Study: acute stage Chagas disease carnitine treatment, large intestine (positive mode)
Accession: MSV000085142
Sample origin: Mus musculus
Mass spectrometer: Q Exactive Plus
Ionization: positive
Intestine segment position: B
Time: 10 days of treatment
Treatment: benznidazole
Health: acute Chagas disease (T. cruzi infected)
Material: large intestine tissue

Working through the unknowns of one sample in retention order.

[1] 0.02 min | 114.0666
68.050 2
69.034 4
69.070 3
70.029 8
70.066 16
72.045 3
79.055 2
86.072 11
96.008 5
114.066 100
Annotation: Ion C4H8N3O+, likely [M+H]+ of C4H7N3O; structure open.

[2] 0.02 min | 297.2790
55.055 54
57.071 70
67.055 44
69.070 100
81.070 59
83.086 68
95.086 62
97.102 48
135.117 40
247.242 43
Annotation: A weak lead: FA 18:1 methyl ester, C19H36O2, [M+H]+.
Assigned peaks: m/z 55.055 C4H7+; m/z 57.071 C4H9+; m/z 67.055 C5H7+; m/z 69.070 C5H9+; m/z 81.070 C6H9+; m/z 83.086 C6H11+; m/z 95.086 C7H11+; m/z 97.102 C7H13+; m/z 135.117 C10H15+; m/z 247.242 C18H31+ (CH6O2 lost)

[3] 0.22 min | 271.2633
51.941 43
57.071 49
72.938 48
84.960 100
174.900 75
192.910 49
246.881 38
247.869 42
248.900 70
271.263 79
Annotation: Ion C17H35O2+, likely [M+H]+ of C17H34O2; structure open. Much of the strong signal is not assigned to this ion.

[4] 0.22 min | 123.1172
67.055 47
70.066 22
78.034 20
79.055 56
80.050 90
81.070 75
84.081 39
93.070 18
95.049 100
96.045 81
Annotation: Mass differences fit C3H6 to 81.070, C4H8 to 67.055. By mass alone: 93.070 C7H9+, 81.070 C6H9+, 79.055 C6H7+, 67.055 C5H7+.

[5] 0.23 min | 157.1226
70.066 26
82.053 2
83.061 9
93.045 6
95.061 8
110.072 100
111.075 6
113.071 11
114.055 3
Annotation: By mass alone: 113.071 C5H9N2O+, 83.061 C4H7N2+.

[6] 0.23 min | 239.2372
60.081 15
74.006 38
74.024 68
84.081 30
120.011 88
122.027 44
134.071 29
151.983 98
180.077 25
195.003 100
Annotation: No annotation.

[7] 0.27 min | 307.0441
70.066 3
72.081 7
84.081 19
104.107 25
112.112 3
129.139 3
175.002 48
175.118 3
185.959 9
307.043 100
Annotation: Mass differences fit C5H8O4 to 175.002. By mass alone: 104.107 C5H14NO+, 84.081 C5H10N+, 72.081 C4H10N+, 70.066 C4H8N+. Commonly read as 104.107 (choline), 84.081 (lysine or pipecolate immonium), though other structures fit.

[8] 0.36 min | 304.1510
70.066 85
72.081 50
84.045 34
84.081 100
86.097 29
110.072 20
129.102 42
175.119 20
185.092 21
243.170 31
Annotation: Ion C12H22N3O6+, likely [M+H]+ of C12H21N3O6; structure open.
Assigned peaks: m/z 70.066 C4H8N+; m/z 72.081 C4H10N+; m/z 84.045 C4H6NO+; m/z 84.081 C5H10N+; m/z 86.097 C5H12N+; m/z 110.072 C5H8N3+; m/z 129.102 C6H13N2O+; m/z 185.092 C8H13N2O3+

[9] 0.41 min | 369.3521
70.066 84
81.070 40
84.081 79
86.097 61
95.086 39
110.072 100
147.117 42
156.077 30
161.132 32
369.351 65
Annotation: By mass alone: 161.132 C12H17+, 156.077 C6H10N3O2+, 147.117 C11H15+, 110.072 C5H8N3+, 95.086 C7H11+, 86.097 C5H12N+, 84.081 C5H10N+, 81.070 C6H9+, 70.066 C4H8N+. Commonly read as 110.072 (histidine immonium), 86.097 (leucine or isoleucine immonium), 84.081 (lysine or pipecolate immonium), though other structures fit.

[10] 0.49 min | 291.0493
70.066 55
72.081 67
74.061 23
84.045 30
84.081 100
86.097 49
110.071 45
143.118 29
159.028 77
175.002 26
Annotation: Ion C10H12KN4O4+, likely [M+K]+ of C10H12N4O4; structure open. This ion alone may not settle the call.
Assigned peaks: m/z 70.066 C4H8N+; m/z 72.081 C4H10N+; m/z 74.061 C3H8NO+; m/z 84.045 C4H6NO+; m/z 84.081 C5H10N+; m/z 110.071 C5H8N3+; m/z 175.002 C5H4KN4O+

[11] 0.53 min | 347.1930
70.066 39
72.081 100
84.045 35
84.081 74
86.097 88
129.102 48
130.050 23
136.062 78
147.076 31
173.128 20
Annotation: [M+H]+ of C14H26N4O6; a weak lead is Gln-Leu-Ser, CC(C)CC(NC(=O)C(N)CCC(N)=O)C(=O)NC(CO)C(=O)O or something close to it.
Assigned peaks: m/z 70.066 C4H8N+; m/z 72.081 C4H10N+; m/z 84.045 C4H6NO+; m/z 84.081 C5H10N+; m/z 86.097 C5H12N+; m/z 129.102 C6H13N2O+; m/z 130.050 C5H8NO3+; m/z 136.062 C4H10NO4+; m/z 147.076 C5H11N2O3+; m/z 173.128 C8H17N2O2+

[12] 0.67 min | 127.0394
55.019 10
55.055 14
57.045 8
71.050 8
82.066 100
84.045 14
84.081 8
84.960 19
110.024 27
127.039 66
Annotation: Tentative composition C6H7O3+.

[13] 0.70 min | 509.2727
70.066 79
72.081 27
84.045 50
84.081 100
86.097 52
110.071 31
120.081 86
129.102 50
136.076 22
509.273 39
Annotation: Ion C23H37N6O7+, likely [M+H]+ of C23H36N6O7; structure open. Class: Polypeptides. This scan alone may not settle the call.
Possible structures for C23H36N6O7 [M+H]+ (probability): CCC(C)C(NC(=O)C1CCCN1)C(=O)NC(CCC(=O)O)C(=O)NC(Cc1cn(C)cn1)C(=O)O (in silico): 0.13; CC(C)CC(NC(=O)C1CCCN1)C(=O)NC(CCC(=O)O)C(=O)NC(Cc1cn(C)cn1)C(=O)O (in silico): 0.04; none of these: 0.83
Assigned peaks: m/z 70.066 C4H8N+; m/z 72.081 C4H10N+; m/z 84.045 C4H6NO+; m/z 84.081 C5H10N+; m/z 86.097 C5H12N+; m/z 110.071 C5H8N3+; m/z 120.081 C8H10N+; m/z 129.102 C6H13N2O+; m/z 136.076 C8H10NO+; m/z 509.273 precursor

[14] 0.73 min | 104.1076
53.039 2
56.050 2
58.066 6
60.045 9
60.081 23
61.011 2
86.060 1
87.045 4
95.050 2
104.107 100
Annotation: Tentative composition C5H14NO+.
Assigned peaks: m/z 53.039 C4H5+ (CH9NO lost); m/z 56.050 C3H6N+ (C2H8O lost); m/z 58.066 C3H8N+ (C2H6O lost); m/z 60.045 C2H6NO+ (C3H8 lost); m/z 60.081 C3H10N+ (C2H4O lost); m/z 104.107 precursor

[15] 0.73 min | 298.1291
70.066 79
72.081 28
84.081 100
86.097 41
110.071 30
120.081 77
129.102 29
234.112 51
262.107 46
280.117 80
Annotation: Ion C14H20NO6+, likely [M+H]+ of C14H19NO6; structure open. This scan alone may not settle the call.
Assigned peaks: m/z 70.066 C4H8N+; m/z 72.081 C4H10N+; m/z 84.081 C5H10N+; m/z 86.097 C5H12N+; m/z 120.081 C8H10N+; m/z 234.112 C13H16NO3+ (CH2O2 + H2O lost); m/z 262.107 C14H16NO4+ (2 H2O lost); m/z 280.117 C14H18NO5+ (H2O lost)
